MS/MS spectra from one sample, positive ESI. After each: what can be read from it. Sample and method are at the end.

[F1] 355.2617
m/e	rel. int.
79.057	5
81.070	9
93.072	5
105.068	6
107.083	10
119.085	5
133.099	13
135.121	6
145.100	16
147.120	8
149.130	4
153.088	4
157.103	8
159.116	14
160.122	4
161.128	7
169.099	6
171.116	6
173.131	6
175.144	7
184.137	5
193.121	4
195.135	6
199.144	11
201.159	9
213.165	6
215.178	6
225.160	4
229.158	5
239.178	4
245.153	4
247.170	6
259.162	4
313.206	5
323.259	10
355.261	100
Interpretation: Ion formula C24H35O2+; adduct and structure open. Possibly formed in the source. Eluted at 342 s.

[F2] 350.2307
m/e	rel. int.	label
117.068	4
147.163	4
167.081	5
170.064	4
171.116	6	C13H15+
173.097	4
175.111	7	C12H15O+
187.070	4
189.128	4	C13H17O+
195.116	5
196.116	4
209.106	4
209.132	14
213.126	9
217.096	4
238.168	6
239.143	6	C17H19O+
251.177	30	C19H23+
252.184	9
256.178	5
269.191	73	C19H25O+
270.189	7
286.065	5
297.185	15	C20H25O2+
297.242	7
298.183	4
303.151	5
305.205	4
315.194	100	C20H27O3+
316.200	22
330.249	10
332.223	6	C20H30NO3+
333.224	5
333.262	4
335.233	5
348.255	10
Interpretation: [M+NH4]+ of C20H28O4; a weak lead is CC(C)(O)c1ccc2c(c1)C(O)CC1C(C)(C(=O)O)CCCC21C or something close to it. (p = 0.61). Eluted at 309 s.
Possible structures for C20H28O4 [M+NH4]+ (probability): CC(C)(O)c1ccc2c(c1)C(O)CC1C(C)(C(=O)O)CCCC21C 0.26; CC(CO)c1ccc2c(c1)C(O)CC1C(C)(C(=O)O)CCCC21C 0.12; 1beta,7beta-Dihydroxydehydroabietic acid, CC(C)c1ccc2c(c1)C(O)CC1C(C)(C(=O)O)CCC(O)C21C 0.05; CC(C)(O)c1ccc2c(c1)CCC1C(C)(C(=O)O)CCC(O)C21C 0.03; CC(O)(CO)c1ccc2c(c1)CCC1C(C)(C(=O)O)CCCC21C 0.03; none of these 0.51

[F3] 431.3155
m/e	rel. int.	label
101.059	10	C5H9O2+
105.070	10	C8H9+
107.085	9	C8H11+
109.101	9	C8H13+
119.088	11
133.102	14	C10H13+
147.117	14	C11H15+
159.079	10
159.116	19	C12H15+
161.131	10
181.121	10	C11H17O2+
199.098	11
201.165	9	C15H21+
221.154	9	C14H21O2+
223.148	11	C17H19+
265.074	9
265.182	11
293.212	9	C18H29O3+
319.231	9
343.237	9
354.254	12	C24H34O2+•
355.258	12
371.254	17
372.264	10
373.269	10
389.270	27	C24H37O4+
395.255	26
395.294	11	C27H39O2+
412.225	10
412.264	9
413.305	100	C27H41O3+
414.305	23
415.204	10
416.229	10
429.263	90
431.316	69	C27H43O4+ (precursor)
Interpretation: Ion formula probably C27H43O4+. (p = 0.85). Eluted at 315 s.

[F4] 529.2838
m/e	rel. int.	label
81.072	5
118.086	5
125.096	4	C8H13O+
137.097	6
151.112	6	C10H15O+
157.098	5
171.114	4
172.132	5
185.132	5	C14H17+
187.146	5
193.120	8	C12H17O2+
219.073	4
221.155	6	C11H25O2S+
225.162	6	C17H21+
239.167	5
242.178	9
253.191	7
271.206	9	C19H27O+
279.234	4
289.208	5
293.209	4	C18H29O3+
311.210	4
321.138	4	C14H25O6S+
395.298	16
396.291	6
398.289	4
413.304	100	C24H45O3S+
414.309	24
431.320	7
462.339	5
490.369	4
494.334	7
509.234	7
510.332	4
526.334	5
527.340	4
Interpretation: Ion formula probably C27H45O8S+. Likely class: Steroids and steroid derivatives. (p = 0.77). Eluted at 344 s.

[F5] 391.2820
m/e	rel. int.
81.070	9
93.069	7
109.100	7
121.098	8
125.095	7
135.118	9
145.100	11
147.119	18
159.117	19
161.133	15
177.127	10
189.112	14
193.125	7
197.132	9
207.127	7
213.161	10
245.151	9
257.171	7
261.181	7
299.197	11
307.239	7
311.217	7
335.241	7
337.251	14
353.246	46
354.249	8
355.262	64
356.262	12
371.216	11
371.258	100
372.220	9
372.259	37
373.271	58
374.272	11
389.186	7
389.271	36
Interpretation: Ion formula C24H39O4+; adduct and structure open. Eluted at 313 s.

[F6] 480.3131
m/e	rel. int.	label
81.071	7
92.054	5	C3H10NS+
119.085	8	C9H11+
143.089	9	C8H15S+
159.112	6
201.127	7	C14H17O+
221.150	6
225.162	6	C17H21+
263.202	6	C14H31O2S+
299.191	10
299.688	10
305.209	5	C19H29O3+
317.174	14	C19H25O4+
318.193	6
335.189	100	C19H29NO2S+•
335.236	6	C24H31O+
336.190	21
353.198	87
353.250	6	C21H37O2S+
354.200	15
355.254	13
371.207	13
376.218	7
425.270	6	C24H41O4S+
426.283	10	C27H40NOS+
444.297	7
446.276	6
460.312	13
461.344	7
462.302	30	C27H44NO3S+
463.361	7
464.301	7
478.246	5
478.284	8
478.309	8
480.316	24	C27H46NO4S+ (precursor)
Interpretation: Ion formula probably C27H46NO4S+. This scan alone may not settle the call. (p = 0.81). Eluted at 329 s.
Possible structures for C27H45NO4S [M+H]+ (probability): CSCCNC(=O)CCC(C)C1CCC2C3C(=O)CC4CC(O)CCC4(C)C3CC(O)C12C 0.14; none of these 0.86

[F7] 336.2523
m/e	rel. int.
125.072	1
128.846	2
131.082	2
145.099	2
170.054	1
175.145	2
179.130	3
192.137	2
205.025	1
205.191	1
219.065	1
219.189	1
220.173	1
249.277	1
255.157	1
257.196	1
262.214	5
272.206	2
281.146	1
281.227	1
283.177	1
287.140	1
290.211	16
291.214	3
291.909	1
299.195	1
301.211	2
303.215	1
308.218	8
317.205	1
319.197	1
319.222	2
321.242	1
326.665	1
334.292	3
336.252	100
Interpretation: Likely formula C20H33NO3 ([M+H]+, ion C20H34NO3+). Eluted at 325 s.

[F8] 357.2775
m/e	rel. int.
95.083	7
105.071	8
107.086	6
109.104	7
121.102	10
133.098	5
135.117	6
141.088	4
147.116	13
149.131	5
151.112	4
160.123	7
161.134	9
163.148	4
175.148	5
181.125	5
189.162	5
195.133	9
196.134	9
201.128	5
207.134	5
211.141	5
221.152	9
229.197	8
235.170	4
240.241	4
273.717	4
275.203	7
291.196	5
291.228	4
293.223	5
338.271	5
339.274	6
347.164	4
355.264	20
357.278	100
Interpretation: Ion formula C24H37O2+; adduct and structure open. Eluted at 334 s.

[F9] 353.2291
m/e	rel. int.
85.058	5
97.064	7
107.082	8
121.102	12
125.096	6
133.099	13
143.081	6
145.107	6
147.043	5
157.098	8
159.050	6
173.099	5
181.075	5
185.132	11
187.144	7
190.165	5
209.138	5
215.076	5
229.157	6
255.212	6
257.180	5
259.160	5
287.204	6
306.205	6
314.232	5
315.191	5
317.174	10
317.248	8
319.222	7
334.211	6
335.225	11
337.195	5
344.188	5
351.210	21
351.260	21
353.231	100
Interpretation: Ion formula probably C20H33O5+. This scan alone may not settle the call. Eluted at 326 s.

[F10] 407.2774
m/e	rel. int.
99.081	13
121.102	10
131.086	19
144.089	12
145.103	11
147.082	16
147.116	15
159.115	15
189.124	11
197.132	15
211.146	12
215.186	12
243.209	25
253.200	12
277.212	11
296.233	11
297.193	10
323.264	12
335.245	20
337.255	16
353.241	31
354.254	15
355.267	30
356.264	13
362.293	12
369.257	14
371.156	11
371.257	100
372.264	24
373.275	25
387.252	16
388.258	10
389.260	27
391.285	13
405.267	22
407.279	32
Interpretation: Ion formula C24H39O5+; adduct and structure open. Eluted at 308 s.

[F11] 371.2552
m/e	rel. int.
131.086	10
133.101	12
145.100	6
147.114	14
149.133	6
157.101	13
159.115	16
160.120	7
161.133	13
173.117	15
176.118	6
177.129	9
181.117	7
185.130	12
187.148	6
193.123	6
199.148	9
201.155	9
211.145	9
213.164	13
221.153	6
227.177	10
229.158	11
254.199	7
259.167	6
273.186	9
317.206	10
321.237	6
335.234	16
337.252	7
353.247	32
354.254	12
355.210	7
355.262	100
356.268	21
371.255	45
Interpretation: Ion formula probably C24H35O3+. Eluted at 312 s.

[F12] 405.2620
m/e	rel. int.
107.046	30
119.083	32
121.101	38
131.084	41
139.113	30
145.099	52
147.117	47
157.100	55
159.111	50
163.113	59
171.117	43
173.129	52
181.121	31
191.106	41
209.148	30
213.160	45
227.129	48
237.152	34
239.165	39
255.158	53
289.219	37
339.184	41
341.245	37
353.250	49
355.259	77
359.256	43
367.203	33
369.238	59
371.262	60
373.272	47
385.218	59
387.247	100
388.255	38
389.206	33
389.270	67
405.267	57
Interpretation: Mass differences fit CH2O2 to 359.256, CH2O2 + H2O to 341.245. Small ions: 171.117 C13H15+, 147.117 C11H15+, 121.101 C9H13+. No formula scored well. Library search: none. Eluted at 331 s.

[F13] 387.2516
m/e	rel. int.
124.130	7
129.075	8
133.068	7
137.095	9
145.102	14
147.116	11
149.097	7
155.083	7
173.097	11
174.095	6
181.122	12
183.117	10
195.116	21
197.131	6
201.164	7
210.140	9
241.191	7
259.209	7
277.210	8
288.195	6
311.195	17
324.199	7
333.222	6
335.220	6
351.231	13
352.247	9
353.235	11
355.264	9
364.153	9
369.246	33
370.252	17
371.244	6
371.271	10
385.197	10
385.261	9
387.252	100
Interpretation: Likely formula C24H34O4 ([M+H]+, ion C24H35O4+). Eluted at 349 s.

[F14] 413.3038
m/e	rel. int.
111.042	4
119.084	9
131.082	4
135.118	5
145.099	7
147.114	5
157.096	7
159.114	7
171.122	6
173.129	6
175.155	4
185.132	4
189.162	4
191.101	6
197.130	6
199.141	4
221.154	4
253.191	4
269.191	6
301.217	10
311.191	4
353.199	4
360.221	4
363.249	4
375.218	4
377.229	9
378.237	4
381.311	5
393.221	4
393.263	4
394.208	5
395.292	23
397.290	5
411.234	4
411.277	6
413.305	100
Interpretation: Ion formula C27H41O3+; adduct and structure open. Eluted at 344 s.

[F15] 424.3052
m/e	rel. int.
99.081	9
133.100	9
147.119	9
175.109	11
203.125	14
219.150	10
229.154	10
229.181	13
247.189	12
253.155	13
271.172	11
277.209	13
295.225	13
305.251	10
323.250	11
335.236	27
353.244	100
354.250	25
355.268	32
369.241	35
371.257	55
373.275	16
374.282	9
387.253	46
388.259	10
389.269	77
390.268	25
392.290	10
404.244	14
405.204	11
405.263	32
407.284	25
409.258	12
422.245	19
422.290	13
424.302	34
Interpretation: Ion formula C24H42NO5+; adduct and structure open. Eluted at 311 s.

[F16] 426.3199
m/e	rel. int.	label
95.088	12
99.081	9	C6H11O+
102.062	11
133.103	19
135.115	16	C10H15+
145.101	24	C11H13+
149.135	12
157.101	12	C12H13+
159.117	24	C12H15+
161.133	18	C12H17+
163.120	10
163.144	11
173.131	11
175.144	11
199.146	11	C15H19+
213.163	17	C16H21+
215.139	16
249.185	12	C16H25O2+
255.213	10
259.167	19
277.217	14	C18H29O2+
278.225	11	C18H30O2+•
279.230	10	C18H31O2+
295.228	13
353.213	10
353.246	21
355.263	67	C24H35O2+
356.268	27
371.256	25
373.276	100
374.283	29	C24H38O3+•
389.270	11
391.285	87	C24H39O4+
392.266	10
424.224	14
424.263	13
Interpretation: Ion formula C24H44NO5+; adduct and structure open. Likely class: Steroids and steroid derivatives. (p = 0.99). Eluted at 318 s.

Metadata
Organism or sample type: Mus musculus
Mass spectrometer: maXis
Study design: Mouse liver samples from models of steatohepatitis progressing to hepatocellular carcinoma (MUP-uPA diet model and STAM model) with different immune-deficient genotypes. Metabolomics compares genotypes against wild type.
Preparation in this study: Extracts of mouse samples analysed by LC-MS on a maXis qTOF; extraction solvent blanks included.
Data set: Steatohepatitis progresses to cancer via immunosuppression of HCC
Tags: HCC, NAFLD, NASH
